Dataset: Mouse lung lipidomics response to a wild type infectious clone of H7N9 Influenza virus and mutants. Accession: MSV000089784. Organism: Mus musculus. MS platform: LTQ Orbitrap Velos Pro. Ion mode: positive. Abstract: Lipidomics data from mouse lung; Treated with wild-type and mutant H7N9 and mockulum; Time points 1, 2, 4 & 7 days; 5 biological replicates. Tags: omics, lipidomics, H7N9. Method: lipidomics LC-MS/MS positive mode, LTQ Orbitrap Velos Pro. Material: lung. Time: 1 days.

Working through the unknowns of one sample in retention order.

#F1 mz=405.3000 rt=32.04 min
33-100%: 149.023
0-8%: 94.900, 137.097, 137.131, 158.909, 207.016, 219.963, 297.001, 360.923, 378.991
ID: Tentative composition C25H41O4+. Confidence 0.66.
Fragment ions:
  149.023 C8H5O3+
  137.097 C9H13O+

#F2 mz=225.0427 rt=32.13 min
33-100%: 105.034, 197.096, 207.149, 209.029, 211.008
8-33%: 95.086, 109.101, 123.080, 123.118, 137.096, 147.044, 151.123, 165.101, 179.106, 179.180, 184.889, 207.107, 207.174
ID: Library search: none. Formula: undetermined.

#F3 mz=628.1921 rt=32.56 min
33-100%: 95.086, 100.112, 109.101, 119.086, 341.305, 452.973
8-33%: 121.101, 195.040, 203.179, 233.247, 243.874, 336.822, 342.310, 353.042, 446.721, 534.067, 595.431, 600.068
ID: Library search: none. Formula: undetermined. Small ions: 121.101 C9H13+, 119.086 C9H11+, 109.101 C8H13+, 100.112 C6H14N+, 95.086 C7H11+.

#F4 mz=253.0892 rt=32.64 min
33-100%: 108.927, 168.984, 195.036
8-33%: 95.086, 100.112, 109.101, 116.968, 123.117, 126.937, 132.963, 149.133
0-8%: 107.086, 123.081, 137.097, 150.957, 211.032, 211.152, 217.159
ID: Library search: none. Formula: undetermined. Small ions: 149.133 C11H17+, 137.097 C9H13O+, 123.117 C9H15+, 123.081 C8H11O+, 109.101 C8H13+, 95.086 C7H11+.

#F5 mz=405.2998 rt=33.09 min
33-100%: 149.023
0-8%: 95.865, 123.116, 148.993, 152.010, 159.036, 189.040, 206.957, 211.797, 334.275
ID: Tentative composition C25H41O4+. Confidence 0.66.
Fragment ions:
  149.023 C8H5O3+
  123.116 C9H15+

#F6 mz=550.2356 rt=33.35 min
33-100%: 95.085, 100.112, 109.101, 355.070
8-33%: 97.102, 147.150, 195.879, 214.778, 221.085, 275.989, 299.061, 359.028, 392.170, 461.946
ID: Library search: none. Formula: undetermined. Small ions: 147.150 C7H19N2O+, 109.101 C8H13+, 100.112 C6H14N+, 97.102 C7H13+, 95.085 C7H11+.

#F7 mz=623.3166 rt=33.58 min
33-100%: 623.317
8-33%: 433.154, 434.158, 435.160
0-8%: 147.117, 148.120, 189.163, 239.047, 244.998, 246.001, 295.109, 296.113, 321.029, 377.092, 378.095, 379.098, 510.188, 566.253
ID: Tentative composition C33H51O7P2+. The selected precursor is its M+2 isotope peak.

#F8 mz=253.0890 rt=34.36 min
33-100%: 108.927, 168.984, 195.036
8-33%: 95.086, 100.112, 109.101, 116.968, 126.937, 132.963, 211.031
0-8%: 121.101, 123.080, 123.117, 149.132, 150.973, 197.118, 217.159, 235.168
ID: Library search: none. Formula: undetermined. Small ions: 123.117 C9H15+, 121.101 C9H13+, 109.101 C8H13+, 95.086 C7H11+.

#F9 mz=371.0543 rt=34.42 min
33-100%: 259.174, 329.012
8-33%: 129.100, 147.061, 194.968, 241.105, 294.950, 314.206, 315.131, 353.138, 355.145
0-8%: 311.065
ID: Likely metal adduct ion. A better scan would help confirm this. Confidence 0.76.

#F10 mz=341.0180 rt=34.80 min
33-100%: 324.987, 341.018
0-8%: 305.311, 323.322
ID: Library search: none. Tentative formulas, best first: C14H14ClN2O2S2+ (score 0.27, explains 73%).

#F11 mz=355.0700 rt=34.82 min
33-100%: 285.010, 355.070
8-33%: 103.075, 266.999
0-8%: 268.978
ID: Likely siloxane background ion. Confidence 0.95.

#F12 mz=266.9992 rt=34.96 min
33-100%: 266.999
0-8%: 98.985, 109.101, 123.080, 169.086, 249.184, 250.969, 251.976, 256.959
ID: Likely inorganic or metal-containing ion. Confidence 0.80.

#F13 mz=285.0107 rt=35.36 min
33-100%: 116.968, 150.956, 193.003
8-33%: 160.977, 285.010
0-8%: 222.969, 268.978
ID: Likely inorganic or metal-containing ion. Confidence 0.80.

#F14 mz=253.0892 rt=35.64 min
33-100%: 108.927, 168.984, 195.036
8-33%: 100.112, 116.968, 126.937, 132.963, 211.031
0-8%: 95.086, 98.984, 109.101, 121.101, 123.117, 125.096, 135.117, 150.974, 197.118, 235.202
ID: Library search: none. Formula: undetermined. Small ions: 123.117 C9H15+, 121.101 C9H13+, 109.101 C8H13+, 95.086 C7H11+.

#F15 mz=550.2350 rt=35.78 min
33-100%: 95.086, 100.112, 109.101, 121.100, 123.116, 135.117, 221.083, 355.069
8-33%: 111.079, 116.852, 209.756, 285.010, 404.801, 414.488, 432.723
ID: Likely siloxane background ion. A better scan would help confirm this. Confidence 0.93.

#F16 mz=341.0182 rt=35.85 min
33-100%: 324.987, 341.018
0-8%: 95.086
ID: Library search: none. Tentative formulas, best first: C10H15O9P2+ (score 0.51, explains 62%). Top candidate: [M+H]+ of C10H14O9P2. If C10H15O9P2+: peaks explained: 324.987 C9H11O9P2+, 95.086 C7H11+.

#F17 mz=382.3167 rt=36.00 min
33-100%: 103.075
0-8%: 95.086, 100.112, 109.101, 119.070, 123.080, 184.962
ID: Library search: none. Formula: undetermined. Small ions: 119.070 C5H11O3+, 109.101 C8H13+, 103.075 C5H11O2+, 100.112 C6H14N+.

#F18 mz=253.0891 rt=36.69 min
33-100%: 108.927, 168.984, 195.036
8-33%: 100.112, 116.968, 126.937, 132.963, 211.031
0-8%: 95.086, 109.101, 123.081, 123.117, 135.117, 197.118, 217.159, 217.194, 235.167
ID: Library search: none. Formula: undetermined. Small ions: 109.101 C8H13+, 95.086 C7H11+.

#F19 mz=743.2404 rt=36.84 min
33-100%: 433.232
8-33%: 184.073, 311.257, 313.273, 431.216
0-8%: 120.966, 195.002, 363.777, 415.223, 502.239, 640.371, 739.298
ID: Tentative composition C33H43O19+. A better scan would help confirm this.

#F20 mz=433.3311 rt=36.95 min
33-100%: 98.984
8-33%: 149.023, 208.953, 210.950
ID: Tentative composition C27H45O4+. Some main peaks are unassigned, so the spectrum may be mixed.

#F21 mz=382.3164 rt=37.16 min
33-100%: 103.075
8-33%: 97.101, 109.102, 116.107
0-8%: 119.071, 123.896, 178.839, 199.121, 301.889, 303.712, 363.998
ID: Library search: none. Formula: undetermined. Small ions: 119.071 C5H11O3+, 109.102 C8H13+, 103.075 C5H11O2+, 97.101 C7H13+.

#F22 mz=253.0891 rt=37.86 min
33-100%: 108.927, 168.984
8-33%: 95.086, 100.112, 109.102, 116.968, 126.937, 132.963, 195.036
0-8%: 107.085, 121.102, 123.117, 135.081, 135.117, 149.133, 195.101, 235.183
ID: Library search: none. Formula: undetermined. Small ions: 135.117 C10H15+, 121.102 C9H13+, 109.102 C8H13+, 95.086 C7H11+.

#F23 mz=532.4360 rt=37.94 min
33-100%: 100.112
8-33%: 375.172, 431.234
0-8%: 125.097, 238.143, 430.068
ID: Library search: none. Tentative formulas, best first: C33H58NO4+ (score 0.20, explains 34%). Small ions: 100.112 C6H14N+.

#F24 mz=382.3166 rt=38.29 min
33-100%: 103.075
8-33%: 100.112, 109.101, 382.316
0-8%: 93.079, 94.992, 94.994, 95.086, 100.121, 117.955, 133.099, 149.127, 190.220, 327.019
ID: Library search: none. Formula: undetermined. Small ions: 109.101 C8H13+, 100.112 C6H14N+, 95.086 C7H11+.

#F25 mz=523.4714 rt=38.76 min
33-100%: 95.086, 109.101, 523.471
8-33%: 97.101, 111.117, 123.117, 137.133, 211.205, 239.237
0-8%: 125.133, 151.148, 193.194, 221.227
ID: Tentative composition C33H63O4+.
Fragment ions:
  523.471 precursor
  239.237 C16H31O+
  221.227 C16H29+
  211.205 C14H27O+
  193.194 C14H25+
  151.148 C11H19+
  137.133 C10H17+
  125.133 C9H17+
  123.117 C9H15+
  111.117 C8H15+
  109.101 C8H13+
  97.101 C7H13+
  95.086 C7H11+
